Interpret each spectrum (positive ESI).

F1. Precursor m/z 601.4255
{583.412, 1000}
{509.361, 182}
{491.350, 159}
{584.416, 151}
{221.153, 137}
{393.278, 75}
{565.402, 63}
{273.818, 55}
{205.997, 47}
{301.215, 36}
Best ion formula, uncertain: C40H57O4+. Eluted at 32.2 min.

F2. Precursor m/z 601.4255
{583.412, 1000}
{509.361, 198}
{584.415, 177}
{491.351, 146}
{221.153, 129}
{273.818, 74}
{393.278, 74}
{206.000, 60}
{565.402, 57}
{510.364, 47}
Best ion formula, uncertain: C40H57O4+. Eluted at 32.3 min.

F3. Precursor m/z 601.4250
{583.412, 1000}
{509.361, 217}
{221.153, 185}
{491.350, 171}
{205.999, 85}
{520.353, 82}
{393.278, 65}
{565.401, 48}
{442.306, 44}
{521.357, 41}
Best ion formula, uncertain: C40H57O4+. Eluted at 32.4 min.

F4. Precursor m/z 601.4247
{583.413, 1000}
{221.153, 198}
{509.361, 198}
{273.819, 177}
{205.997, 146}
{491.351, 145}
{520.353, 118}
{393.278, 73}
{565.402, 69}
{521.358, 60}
Best ion formula, uncertain: C40H57O4+. Eluted at 32.5 min.

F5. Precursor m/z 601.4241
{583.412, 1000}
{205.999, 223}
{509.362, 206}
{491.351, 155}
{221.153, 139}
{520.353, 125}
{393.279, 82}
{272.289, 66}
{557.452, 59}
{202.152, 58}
Best ion formula, uncertain: C40H57O4+. This scan alone may not settle the call. Eluted at 32.6 min.

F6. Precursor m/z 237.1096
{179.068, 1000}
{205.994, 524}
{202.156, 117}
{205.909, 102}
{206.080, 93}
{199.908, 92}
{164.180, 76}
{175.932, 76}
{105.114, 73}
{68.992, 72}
Fragments with one fitting formula: 105.114 C3H13N4+. No confident formula. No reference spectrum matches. Eluted at 34.1 min.

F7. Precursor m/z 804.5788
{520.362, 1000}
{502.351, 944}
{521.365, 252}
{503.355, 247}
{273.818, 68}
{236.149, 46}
C50H78NO7+; most likely C50H77NO7 as [M+H]+. No structure assigned. Eluted at 35.2 min.

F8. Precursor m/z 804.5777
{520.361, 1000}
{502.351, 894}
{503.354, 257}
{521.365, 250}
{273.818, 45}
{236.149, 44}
Composition C50H78NO7+; not identified further. Eluted at 35.2 min.

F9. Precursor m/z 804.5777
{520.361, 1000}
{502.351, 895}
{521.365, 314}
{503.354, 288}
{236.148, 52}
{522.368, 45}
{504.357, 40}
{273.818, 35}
Composition C50H78NO7+; not identified further. Eluted at 35.3 min.

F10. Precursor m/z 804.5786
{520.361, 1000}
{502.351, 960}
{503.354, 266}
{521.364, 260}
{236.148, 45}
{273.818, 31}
Composition C50H78NO7+; not identified further. Eluted at 35.3 min.

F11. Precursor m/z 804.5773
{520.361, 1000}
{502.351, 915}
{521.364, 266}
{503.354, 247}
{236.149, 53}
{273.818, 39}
Composition C50H78NO7+; not identified further. Eluted at 35.4 min.

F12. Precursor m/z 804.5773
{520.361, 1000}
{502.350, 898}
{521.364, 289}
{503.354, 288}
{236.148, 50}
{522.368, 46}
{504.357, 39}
Composition C50H78NO7+; not identified further. Eluted at 35.5 min.

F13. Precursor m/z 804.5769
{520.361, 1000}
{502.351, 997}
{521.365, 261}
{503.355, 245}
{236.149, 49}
Composition C50H78NO7+; not identified further. Eluted at 35.5 min.

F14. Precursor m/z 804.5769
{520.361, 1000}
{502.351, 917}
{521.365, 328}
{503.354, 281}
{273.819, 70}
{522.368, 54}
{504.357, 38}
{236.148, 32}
Composition C50H78NO7+; not identified further. Eluted at 35.5 min.

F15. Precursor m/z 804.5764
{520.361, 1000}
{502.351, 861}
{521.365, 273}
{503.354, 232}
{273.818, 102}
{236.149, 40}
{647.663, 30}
Composition C50H78NO7+; not identified further. Eluted at 35.6 min.

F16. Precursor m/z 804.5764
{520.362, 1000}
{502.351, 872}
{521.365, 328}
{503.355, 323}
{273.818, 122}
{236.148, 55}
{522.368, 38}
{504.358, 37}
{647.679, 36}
Composition C50H78NO7+; not identified further. Eluted at 35.6 min.

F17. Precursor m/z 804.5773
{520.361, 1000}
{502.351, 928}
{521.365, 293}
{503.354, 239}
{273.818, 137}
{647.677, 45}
Composition C50H78NO7+; not identified further. Eluted at 35.7 min.

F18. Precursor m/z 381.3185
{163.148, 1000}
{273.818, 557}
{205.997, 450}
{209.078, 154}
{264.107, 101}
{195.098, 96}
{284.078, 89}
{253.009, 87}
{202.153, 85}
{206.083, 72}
Fragments with one fitting formula: 163.148 C12H19+. No confident formula. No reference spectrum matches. Eluted at 35.7 min.

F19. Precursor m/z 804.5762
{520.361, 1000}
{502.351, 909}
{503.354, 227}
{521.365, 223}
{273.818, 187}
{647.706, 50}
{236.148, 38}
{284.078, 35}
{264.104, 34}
Composition C50H78NO7+; not identified further. Eluted at 35.8 min.

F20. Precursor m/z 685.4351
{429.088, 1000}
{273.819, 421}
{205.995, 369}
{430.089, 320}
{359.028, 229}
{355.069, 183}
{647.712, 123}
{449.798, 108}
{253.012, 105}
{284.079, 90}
Composition C42H63NaO4P+; not identified further. Another ion of the same compound would help confirm this. Much of the strong signal is not assigned to this ion. Eluted at 36.4 min.

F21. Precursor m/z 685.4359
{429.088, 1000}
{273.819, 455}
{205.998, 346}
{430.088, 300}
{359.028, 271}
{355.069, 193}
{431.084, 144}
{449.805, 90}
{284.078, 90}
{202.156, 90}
Composition C42H63NaO4P+; not identified further. Another ion of the same compound would help confirm this. Much of the strong signal is not assigned to this ion. Eluted at 36.6 min.

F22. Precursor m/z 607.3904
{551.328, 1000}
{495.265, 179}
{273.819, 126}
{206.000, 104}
Neutral losses: C4H8 to 551.328. Candidate ion formulas, none certain: C40H51N2O3+, score 0.09. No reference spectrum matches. Eluted at 36.7 min.

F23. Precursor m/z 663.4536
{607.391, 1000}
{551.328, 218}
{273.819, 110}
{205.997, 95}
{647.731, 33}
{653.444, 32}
Likely Tris(2,4-di-tert-butylphenyl)phosphate, CC(C)(C)c1ccc(OP(=O)(Oc2ccc(C(C)(C)C)cc2C(C)(C)C)Oc2ccc(C(C)(C)C)cc2C(C)(C)C)c(C(C)(C)C)c1 (C42H63O4P, [M+H]+). Likely class: Organic phosphoric acids and derivatives. This scan alone may not settle the call. Estimated probability 0.82. Eluted at 36.9 min.
Structure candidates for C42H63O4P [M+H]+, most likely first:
82% Tris(2,4-di-tert-butylphenyl)phosphate, CC(C)(C)c1ccc(OP(=O)(Oc2ccc(C(C)(C)C)cc2C(C)(C)C)Oc2ccc(C(C)(C)C)cc2C(C)(C)C)c(C(C)(C)C)c1
18% not listed
Fragment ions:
607.391 C38H56O4P+ (C4H8 lost)
551.328 C34H48O4P+

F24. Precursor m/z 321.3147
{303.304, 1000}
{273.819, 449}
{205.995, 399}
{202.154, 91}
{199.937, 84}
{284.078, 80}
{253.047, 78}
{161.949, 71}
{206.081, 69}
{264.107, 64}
Best ion formula, uncertain: C22H41O+. Another ion of the same compound would help confirm this. Estimated probability 0.72. Eluted at 37.2 min.
Fragment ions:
303.304 C22H39+ (H2O lost)

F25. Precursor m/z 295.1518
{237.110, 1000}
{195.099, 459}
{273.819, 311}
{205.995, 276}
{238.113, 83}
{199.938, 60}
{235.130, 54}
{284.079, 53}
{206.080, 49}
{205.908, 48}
Best ion formula, uncertain: C14H24NaO5+. This spectrum alone may not be enough to confirm it. Estimated probability 0.81. Eluted at 37.2 min.
Structure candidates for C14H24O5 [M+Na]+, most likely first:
23% CC(=O)OC1CC(C(C)(C)O)C(OC(C)=O)CC1C
4% CC(=O)OCC(C)C1OCC(OC(C)=O)C(C)C1C
3% CCC1(C(C)C)OC(OC(C)=O)C(OC(C)=O)C1C
3% [(3R,4S)-2-acetyloxy-4,5,5-triethyloxolan-3-yl] acetate, CCC1C(OC(C)=O)C(OC(C)=O)OC1(CC)CC
67% not listed
Fragment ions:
237.110 C11H18NaO4+ (C3H6O lost)
235.130 C12H20NaO3+ (C2H4O2 lost)

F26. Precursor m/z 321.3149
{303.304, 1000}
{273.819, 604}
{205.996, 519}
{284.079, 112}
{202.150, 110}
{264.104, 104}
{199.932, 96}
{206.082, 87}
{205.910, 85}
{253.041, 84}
Composition C22H41O+; not identified further. Another ion of the same compound would help confirm this. Much of the strong signal is not assigned to this ion. Eluted at 37.3 min.

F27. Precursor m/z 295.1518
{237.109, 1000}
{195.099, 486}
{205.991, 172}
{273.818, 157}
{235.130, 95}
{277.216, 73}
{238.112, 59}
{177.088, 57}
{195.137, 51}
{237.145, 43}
Candidate ion formulas, none certain: C14H22F3O3+, score 0.09. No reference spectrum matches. Eluted at 37.9 min.

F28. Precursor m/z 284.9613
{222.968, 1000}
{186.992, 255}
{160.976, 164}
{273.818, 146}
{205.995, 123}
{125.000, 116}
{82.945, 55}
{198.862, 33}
[M+H]+ of C6H12Cl3O4P; a weak lead is Tris(2-chloroethyl) phosphate, O=P(OCCCl)(OCCCl)OCCCl or something close to it. Estimated probability 0.54. Eluted at 38.0 min.
Structure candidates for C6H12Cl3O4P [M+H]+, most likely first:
41% Tris(2-chloroethyl) phosphate, O=P(OCCCl)(OCCCl)OCCCl
59% not listed

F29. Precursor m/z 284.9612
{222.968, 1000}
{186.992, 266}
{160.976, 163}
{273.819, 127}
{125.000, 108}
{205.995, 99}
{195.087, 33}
Best ion formula, uncertain: C6H13Cl3O4P+. This spectrum alone may not be enough to confirm it. Estimated probability 0.82. Eluted at 38.0 min.
Structure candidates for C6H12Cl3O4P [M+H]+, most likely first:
51% Tris(2-chloroethyl) phosphate, O=P(OCCCl)(OCCCl)OCCCl
49% not listed

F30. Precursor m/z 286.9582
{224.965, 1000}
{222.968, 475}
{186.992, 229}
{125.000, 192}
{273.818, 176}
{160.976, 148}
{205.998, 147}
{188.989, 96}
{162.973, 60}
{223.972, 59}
Best ion formula, uncertain: C6H13Cl3O4P+. What was isolated is the M+2 isotope of that ion. Eluted at 38.1 min.

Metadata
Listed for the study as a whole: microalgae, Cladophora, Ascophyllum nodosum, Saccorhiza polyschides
Mass spectrometer: LTQ Orbitrap
Study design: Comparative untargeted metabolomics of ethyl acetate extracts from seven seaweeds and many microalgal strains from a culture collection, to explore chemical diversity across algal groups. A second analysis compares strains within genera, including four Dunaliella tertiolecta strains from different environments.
Material: microalgal culture extract
Strain: CCAP 849-1
Extract: ethyl acetate
Title: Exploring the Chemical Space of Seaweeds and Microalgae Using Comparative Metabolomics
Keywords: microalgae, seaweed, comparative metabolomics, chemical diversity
